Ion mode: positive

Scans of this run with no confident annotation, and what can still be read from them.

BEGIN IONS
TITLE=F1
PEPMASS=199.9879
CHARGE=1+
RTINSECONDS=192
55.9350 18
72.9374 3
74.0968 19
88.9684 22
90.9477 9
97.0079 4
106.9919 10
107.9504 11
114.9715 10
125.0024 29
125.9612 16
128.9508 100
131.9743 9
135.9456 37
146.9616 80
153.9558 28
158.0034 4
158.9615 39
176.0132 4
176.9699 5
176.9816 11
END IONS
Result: Reads as inorganic or metal-containing ion.

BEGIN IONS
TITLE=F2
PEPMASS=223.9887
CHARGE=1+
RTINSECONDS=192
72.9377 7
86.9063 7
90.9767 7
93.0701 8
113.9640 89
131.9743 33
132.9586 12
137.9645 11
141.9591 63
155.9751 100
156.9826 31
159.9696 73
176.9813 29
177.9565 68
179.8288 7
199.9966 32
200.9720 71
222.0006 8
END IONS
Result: Reads as inorganic or metal-containing ion.

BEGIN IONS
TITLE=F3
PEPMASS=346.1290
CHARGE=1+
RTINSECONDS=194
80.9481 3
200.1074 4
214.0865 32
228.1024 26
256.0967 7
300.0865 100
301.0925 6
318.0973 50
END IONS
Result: Precursor loses C2H4 to 318.0973, C5H8O4 to 214.0865. Tentative formulas, best first: C18H20NO6+ (85% of fragment height). Assuming C18H20NO6+: fragments: 318.0973 C16H16NO6+, 300.0865 C16H14NO5+, 256.0967 C15H14NO3+, 228.1024 C14H14NO2+, 214.0865 C13H12NO2+, 200.1074 C13H14NO+. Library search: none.

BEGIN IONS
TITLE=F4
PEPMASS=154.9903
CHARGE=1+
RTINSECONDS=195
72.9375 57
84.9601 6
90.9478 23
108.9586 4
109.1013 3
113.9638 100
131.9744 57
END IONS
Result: Reads as inorganic or metal-containing ion.

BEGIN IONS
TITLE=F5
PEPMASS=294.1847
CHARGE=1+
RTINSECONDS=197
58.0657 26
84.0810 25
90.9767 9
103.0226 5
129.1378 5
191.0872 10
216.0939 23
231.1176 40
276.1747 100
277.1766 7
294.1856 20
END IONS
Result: Likely E-10-Hydroxyamitriptyline, CN(C)CCC=C1c2ccccc2CC(O)c2ccccc21 (C20H23NO, [M+H]+).
Peak assignments: 294.1856 C20H24NO+ precursor; 276.1747 C20H22N+; 231.1176 C18H15+; 216.0939 C17H12+•; 84.0810 C5H10N+; 58.0657 C3H8N+ dimethyliminium
Possible structures for C20H23NO [M+H]+ (probability): E-10-Hydroxyamitriptyline, CN(C)CCC=C1c2ccccc2CC(O)c2ccccc21, p=0.71; CN(C)CCCC1(O)c2ccccc2C=Cc2ccccc21, p=0.05; other, p=0.24

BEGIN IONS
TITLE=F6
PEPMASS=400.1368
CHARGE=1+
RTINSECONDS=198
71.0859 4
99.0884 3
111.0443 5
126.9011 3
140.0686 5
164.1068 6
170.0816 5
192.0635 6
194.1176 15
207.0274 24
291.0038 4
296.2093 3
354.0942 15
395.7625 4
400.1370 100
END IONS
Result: Tentative composition C19H23NNaO7+. This ion alone may not settle the call.
Peak assignments: 400.1370 C19H23NNaO7+ precursor; 354.0942 C17H17NNaO6+; 207.0274 C8H8NaO5+; 194.1176 C11H16NO2+; 192.0635 C8H11NNaO3+; 170.0816 C8H12NO3+; 164.1068 C10H14NO+; 140.0686 C5H11NNaO2+; 111.0443 C6H7O2+; 71.0859 C5H11+

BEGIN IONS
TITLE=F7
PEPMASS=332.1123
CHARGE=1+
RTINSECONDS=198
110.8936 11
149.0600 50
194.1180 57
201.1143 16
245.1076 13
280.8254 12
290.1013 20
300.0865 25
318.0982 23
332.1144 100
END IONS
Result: Composition C17H18NO6+; not identified further.
Peak assignments: 332.1144 C17H18NO6+ precursor; 318.0982 C16H16NO6+; 300.0865 C16H14NO5+; 290.1013 C15H16NO5+; 201.1143 C13H15NO+•; 149.0600 C9H9O2+
Possible structures for C17H17NO6 [M+H]+ (probability): COC(=O)C1=CNC=C(C(=O)OC)C1c1ccc(C(=O)OC)cc1, p=0.05; COC(=O)CC(c1ccccc1)c1c(O)c(C(=O)OC)c[nH]c1=O, p=0.05; other, p=0.90

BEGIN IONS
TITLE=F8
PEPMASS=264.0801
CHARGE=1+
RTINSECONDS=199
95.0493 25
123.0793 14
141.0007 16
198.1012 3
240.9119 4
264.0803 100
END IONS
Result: Likely N-(4,6-dimethylpyrimidin-2-yl)benzenesulfonamide, Cc1cc(C)nc(NS(=O)(=O)c2ccccc2)n1 (C12H13N3O2S, [M+H]+). Class: Benzene and substituted derivatives.
Peak assignments: 264.0803 C12H14N3O2S+ precursor; 141.0007 C6H5O2S+ (piece *S(=O)(=O)c1ccccc1); 123.0793 C6H9N3+•; 95.0493 C6H7O+
Possible structures for C12H13N3O2S [M+H]+ (probability): N-(4,6-dimethylpyrimidin-2-yl)benzenesulfonamide, Cc1cc(C)nc(NS(=O)(=O)c2ccccc2)n1, p=0.75; other, p=0.25

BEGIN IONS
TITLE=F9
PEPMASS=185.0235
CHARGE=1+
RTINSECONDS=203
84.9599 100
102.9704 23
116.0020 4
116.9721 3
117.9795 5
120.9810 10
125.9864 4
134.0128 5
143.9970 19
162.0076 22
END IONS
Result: Likely calcium adduct ion: CaC5H9N2O3+.

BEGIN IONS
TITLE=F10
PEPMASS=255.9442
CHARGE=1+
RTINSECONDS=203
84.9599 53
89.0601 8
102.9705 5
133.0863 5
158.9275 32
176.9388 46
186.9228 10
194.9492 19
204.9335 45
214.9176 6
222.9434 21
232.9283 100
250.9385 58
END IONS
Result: Reads as inorganic or metal-containing ion.

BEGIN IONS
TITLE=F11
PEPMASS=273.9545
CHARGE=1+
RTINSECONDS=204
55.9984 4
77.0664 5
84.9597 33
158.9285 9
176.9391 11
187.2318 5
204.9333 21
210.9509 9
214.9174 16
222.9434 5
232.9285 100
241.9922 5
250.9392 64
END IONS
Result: Reads as inorganic or metal-containing ion.

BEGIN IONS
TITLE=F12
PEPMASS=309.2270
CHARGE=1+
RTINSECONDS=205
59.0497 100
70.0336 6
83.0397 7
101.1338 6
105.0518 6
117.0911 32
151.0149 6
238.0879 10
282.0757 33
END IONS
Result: Likely PPG (5), CC(O)COC(C)COC(C)COC(C)COC(C)CO (C15H32O6, [M+H]+). Class: Organooxygen compounds.
Peak assignments: 117.0911 C6H13O2+; 59.0497 C3H7O+
Possible structures for C15H32O6 [M+H]+ (probability): PPG (5), CC(O)COC(C)COC(C)COC(C)COC(C)CO, p=0.82; other, p=0.18

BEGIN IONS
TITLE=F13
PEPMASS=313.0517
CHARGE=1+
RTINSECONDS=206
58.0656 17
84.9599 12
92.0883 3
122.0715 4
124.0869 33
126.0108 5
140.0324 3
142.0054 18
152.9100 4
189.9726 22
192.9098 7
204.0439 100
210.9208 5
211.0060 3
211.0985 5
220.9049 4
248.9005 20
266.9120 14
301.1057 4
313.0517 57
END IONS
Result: Tentative composition C12H14ClN4O2S+.

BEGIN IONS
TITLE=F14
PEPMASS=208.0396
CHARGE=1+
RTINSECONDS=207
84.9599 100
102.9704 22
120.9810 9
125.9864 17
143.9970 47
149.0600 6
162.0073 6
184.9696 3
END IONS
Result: Likely calcium adduct ion: CaC7H10N3O2+.

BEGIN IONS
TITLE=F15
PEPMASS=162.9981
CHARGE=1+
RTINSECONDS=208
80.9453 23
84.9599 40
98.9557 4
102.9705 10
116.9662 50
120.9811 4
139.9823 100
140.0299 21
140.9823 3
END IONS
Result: Reads as inorganic or metal-containing ion.

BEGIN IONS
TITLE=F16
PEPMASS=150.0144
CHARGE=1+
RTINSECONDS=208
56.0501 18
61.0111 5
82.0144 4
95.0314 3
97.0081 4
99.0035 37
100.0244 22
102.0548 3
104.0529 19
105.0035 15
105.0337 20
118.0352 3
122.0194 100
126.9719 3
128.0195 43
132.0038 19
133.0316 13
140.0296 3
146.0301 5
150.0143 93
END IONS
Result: Precursor loses H2O to 132.0038, CO to 122.0194. No confident formula. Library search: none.

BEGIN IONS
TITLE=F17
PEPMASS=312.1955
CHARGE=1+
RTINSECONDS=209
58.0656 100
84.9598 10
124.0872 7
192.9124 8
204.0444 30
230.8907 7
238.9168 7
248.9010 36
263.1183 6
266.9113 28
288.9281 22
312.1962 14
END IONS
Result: Composition C20H26NO2+; not identified further. This scan alone may not settle the call. Some main peaks are unassigned, so the spectrum may be mixed.

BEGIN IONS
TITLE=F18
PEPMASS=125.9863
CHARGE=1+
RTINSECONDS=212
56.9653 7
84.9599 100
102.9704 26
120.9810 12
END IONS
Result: Likely calcium adduct ion: CaC3H4NO2+.

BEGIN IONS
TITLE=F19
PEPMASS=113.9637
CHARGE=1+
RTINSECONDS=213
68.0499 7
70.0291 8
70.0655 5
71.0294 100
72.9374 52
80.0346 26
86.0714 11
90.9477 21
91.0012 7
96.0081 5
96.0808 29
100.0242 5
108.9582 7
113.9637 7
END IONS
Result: Likely iron adduct ion: FeC2H4NO+. This scan alone may not settle the call.
